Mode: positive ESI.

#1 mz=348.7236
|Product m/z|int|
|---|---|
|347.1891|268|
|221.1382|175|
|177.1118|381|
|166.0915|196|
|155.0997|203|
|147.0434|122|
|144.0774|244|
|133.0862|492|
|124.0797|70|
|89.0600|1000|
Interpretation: Small ions: 133.0862 C6H13O3+, 89.0600 C4H9O2+. Commonly read as 133.0862 (polyethylene glycol unit), 89.0600 (polyethylene glycol unit), though other structures fit. No confident formula. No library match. Observed at 3.1 min.

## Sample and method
Species: Homo sapiens
Mass spectrometer: maXis
Study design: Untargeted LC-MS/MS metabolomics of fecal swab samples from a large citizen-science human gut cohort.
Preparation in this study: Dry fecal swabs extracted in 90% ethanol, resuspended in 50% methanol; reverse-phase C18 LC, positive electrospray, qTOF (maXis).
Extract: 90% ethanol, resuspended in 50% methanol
Material: feces
Clinical group: healthy
Title: AmericanGut3K dataset
